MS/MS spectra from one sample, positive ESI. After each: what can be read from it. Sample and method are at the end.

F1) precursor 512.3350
104.1069 <28%>[C5H14NO+] 184.0734 <100%>[C5H15NO4P+] 494.3243 <8%>[C24H49NO7P+ (H2O lost)] 512.3343 <29%>[C24H51NO8P+ (precursor)]
Best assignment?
Tentatively the lipid LPC 16:0;O (C24H50NO8P, [M+H]+). tR 3.5 min.

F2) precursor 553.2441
131.0489 <7%>[C9H7O+] 195.0413 <24%>[C11H6F3+] 322.2573 <5%> 363.3546 <4%> 369.1819 <7%>[C24H24F3+]
423.7984 <5%> 439.1275 <58%>[C24H18F3N2O3+] 493.0685 <15%> 495.1903 <100%>[C28H26F3N2O3+ (C2H6N2 lost)] 524.5957 <5%>
Which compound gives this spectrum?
Ion formula probably C30H32F3N4O3+. A better scan would help confirm this. tR 3.7 min.
Structure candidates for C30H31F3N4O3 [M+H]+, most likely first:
  DDR1-IN-1, CCN1CCN(Cc2ccc(C(=O)Nc3ccc(C)c(Oc4ccc5c(c4)CC(=O)N5)c3)cc2C(F)(F)F)CC1: 0.31
  not listed: 0.69

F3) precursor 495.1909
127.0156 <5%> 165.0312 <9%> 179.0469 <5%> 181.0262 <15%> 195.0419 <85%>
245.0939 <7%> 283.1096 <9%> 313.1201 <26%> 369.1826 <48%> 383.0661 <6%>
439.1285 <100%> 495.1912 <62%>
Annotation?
Precursor loses C4H8 to 439.1285. Candidate ion formulas, none certain: C21H37O9P2+ (score 0.59, explains 100%). Top candidate: [M+H]+ of C21H36O9P2. Assuming C21H37O9P2+: assigned ions: 439.1285 C17H29O9P2+, 383.0661 C13H21O9P2+, 369.1826 C19H30O5P+, 313.1201 C15H22O5P+, 283.1096 C14H20O4P+, 245.0939 C11H18O4P+, 195.0419 C6H12O5P+, 181.0262 C5H10O5P+, 179.0469 C6H12O4P+, 165.0312 C5H10O4P+, 127.0156 C2H8O4P+. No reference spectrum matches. tR 3.7 min.

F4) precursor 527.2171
101.0596 <4%>[C5H9O2+] 127.0155 <59%>[C2H8O4P+] 179.0469 <10%>[C6H12O4P+] 189.0312 <20%>[C7H10O4P+] 197.0576 <18%>[C6H14O5P+]
227.0681 <100%>[C7H16O6P+] 241.0626 <23%>[C11H14O4P+] 245.0939 <52%>[C11H18O4P+] 401.2087 <92%>[C20H34O6P+] 527.2164 <4%>[C22H41O10P2+ (precursor)]
Which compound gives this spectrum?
Likely formula C22H40O10P2 ([M+H]+, ion C22H41O10P2+). tR 3.9 min.
Structure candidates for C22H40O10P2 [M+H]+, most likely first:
  COP(=O)(OC)OCC(CO)(CO)COP(=O)(OC)Oc1ccc(C(C)(C)C)cc1C(C)(C)C (in silico): 0.14
  not listed: 0.86

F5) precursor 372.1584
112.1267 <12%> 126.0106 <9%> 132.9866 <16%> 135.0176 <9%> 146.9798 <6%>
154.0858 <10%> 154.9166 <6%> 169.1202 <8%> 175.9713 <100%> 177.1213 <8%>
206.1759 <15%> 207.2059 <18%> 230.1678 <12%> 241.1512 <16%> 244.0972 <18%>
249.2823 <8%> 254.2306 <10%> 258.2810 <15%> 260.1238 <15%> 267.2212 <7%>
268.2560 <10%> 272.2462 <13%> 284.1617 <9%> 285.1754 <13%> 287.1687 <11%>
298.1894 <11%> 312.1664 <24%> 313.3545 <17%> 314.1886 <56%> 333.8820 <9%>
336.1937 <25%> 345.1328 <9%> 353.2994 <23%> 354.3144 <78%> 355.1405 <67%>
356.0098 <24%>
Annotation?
Ion formula C19H23ClN5O+; adduct and structure open. A better scan would help confirm this. Much of the strong signal is not assigned to this ion. tR 3.9 min.

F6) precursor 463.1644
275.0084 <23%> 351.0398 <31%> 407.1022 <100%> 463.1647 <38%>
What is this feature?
Precursor loses C4H8 to 407.1022. Candidate ion formulas, none certain: C21H27N4O6S+ (score 0.69, explains 100%). Top candidate: [M+H]+ of C21H26N4O6S. Assuming C21H27N4O6S+: fragment formulas: 407.1022 C17H19N4O6S+, 351.0398 C13H11N4O6S+, 275.0084 C7H7N4O6S+. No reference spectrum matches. tR 4.0 min.

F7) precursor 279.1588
109.1011 <4%>[C8H13+] 129.0547 <8%>[C6H9O3+] 133.0648 <4%>[C9H9O+] 149.0234 <100%>[C8H5O3+] 260.8624 <10%>
What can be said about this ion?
Tentatively Dibutyl phthalate, CCCCOC(=O)c1ccccc1C(=O)OCCCC or a related isomer (C16H22O4, [M+H]+). Class: Benzene and substituted derivatives. tR 4.0 min.
Structure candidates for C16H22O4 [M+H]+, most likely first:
  Dibutyl phthalate, CCCCOC(=O)c1ccccc1C(=O)OCCCC: 0.50
  Diisobutyl phthalate, CC(C)COC(=O)c1ccccc1C(=O)OCC(C)C: 0.07
  MEHP, CCCCC(CC)COC(=O)c1ccccc1C(=O)O: 0.05
  not listed: 0.38

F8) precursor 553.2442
113.1008 <5%> 135.1497 <5%> 163.9344 <6%> 188.8620 <6%> 195.0407 <16%>[C8H7N2O4+]
227.7473 <6%> 257.8907 <6%> 258.9026 <6%> 328.1769 <5%> 361.6909 <6%>
369.1874 <10%> 379.4073 <6%> 439.1275 <45%>[C26H19N2O5+] 447.0491 <6%> 473.2873 <5%>
495.1906 <100%>[C30H27N2O5+ (C2H6N2 lost)]
Which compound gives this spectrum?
Ion formula probably C32H33N4O5+. This ion alone may not settle the call. tR 4.1 min.

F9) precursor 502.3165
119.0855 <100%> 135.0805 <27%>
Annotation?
Candidate ion formulas, none certain: C29H44NO6+ (score 0.87, explains 96%). Assuming C29H44NO6+: peaks explained: 135.0805 C9H11O+, 119.0855 C9H11+. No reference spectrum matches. tR 4.2 min.

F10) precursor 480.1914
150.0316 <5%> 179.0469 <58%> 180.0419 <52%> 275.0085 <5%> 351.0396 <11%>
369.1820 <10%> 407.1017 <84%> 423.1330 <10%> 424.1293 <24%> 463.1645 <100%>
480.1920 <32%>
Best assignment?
Precursor loses NH3 to 463.1645, C4H8 to 424.1293. Formula: undetermined. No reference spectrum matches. tR 4.3 min.

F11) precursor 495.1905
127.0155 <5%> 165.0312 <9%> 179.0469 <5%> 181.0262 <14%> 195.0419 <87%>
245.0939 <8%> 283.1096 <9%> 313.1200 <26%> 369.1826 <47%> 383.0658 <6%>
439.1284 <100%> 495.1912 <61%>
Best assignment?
Precursor loses C4H8 to 439.1284. Candidate ion formulas, none certain: C21H37O9P2+ (score 0.85, explains 100%). Top candidate: [M+H]+ of C21H36O9P2. Assuming C21H37O9P2+: fragments: 439.1284 C17H29O9P2+, 383.0658 C13H21O9P2+, 369.1826 C19H30O5P+, 313.1200 C15H22O5P+, 283.1096 C14H20O4P+, 245.0939 C11H18O4P+, 195.0419 C6H12O5P+, 181.0262 C5H10O5P+, 179.0469 C6H12O4P+, 165.0312 C5H10O4P+, 127.0155 C2H8O4P+. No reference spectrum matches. tR 4.4 min.

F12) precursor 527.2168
101.0596 <4%>[C5H9O2+] 127.0155 <60%>[C2H8O4P+] 179.0469 <10%>[C6H12O4P+] 189.0312 <20%>[C7H10O4P+] 197.0576 <19%>[C6H14O5P+]
227.0681 <100%>[C7H16O6P+] 241.0626 <22%>[C11H14O4P+] 245.0939 <53%>[C11H18O4P+] 401.2088 <93%>[C20H34O6P+] 527.2169 <4%>[C22H41O10P2+ (precursor)]
What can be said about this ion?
Likely formula C22H40O10P2 ([M+H]+, ion C22H41O10P2+). tR 4.4 min.
Structure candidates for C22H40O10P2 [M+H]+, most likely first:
  COP(=O)(OC)OCC(CO)(CO)COP(=O)(OC)Oc1ccc(C(C)(C)C)cc1C(C)(C)C (in silico): 0.14
  not listed: 0.86

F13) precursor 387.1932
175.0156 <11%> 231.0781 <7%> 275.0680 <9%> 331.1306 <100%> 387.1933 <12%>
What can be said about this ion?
Precursor loses C4H8 to 331.1306. Candidate ion formulas, none certain: C19H32O6P+ (score 0.22, explains 100%). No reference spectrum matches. tR 4.7 min.

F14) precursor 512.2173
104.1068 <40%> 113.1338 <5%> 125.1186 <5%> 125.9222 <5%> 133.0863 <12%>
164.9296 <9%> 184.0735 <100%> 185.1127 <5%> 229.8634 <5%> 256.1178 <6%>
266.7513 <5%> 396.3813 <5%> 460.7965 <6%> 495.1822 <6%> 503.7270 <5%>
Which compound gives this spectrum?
Small ions: 133.0863 C6H13O3+, 104.1068 C5H14NO+. Candidate ion formulas, none certain: C30H30N3O5+ (score 0.12, explains 46%). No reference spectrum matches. tR 4.7 min.

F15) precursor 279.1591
109.1012 <5%>[C8H13+] 137.0961 <6%>[C9H13O+] 149.0235 <100%>[C8H5O3+] 223.0757 <5%> 261.2210 <6%>
Which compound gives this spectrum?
Likely formula C16H22O4 ([M+H]+, ion C16H23O4+). Class: Benzene and substituted derivatives. tR 4.8 min.
Structure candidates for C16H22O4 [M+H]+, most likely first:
  Dibutyl phthalate, CCCCOC(=O)c1ccccc1C(=O)OCCCC: 0.30
  Diisobutyl phthalate, CC(C)COC(=O)c1ccccc1C(=O)OCC(C)C: 0.07
  MEHP, CCCCC(CC)COC(=O)c1ccccc1C(=O)O: 0.05
  not listed: 0.58

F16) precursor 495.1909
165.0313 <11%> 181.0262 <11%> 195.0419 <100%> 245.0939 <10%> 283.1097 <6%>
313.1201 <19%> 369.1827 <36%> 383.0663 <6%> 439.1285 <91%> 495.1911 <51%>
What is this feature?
Precursor loses C4H8 to 439.1285. Candidate ion formulas, none certain: C21H37O9P2+ (score 0.59, explains 100%). Top candidate: [M+H]+ of C21H36O9P2. Assuming C21H37O9P2+: fragment formulas: 439.1285 C17H29O9P2+, 383.0663 C13H21O9P2+, 369.1827 C19H30O5P+, 313.1201 C15H22O5P+, 283.1097 C14H20O4P+, 245.0939 C11H18O4P+, 195.0419 C6H12O5P+, 181.0262 C5H10O5P+, 165.0313 C5H10O4P+. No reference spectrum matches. tR 4.9 min.

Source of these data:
MS platform: LTQ Velos ETD
Study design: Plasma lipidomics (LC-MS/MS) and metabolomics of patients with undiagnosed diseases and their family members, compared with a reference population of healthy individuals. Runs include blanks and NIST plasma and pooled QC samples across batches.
Method: LC-MS/MS lipidomics, positive mode
Run type: pooled QC
Dataset: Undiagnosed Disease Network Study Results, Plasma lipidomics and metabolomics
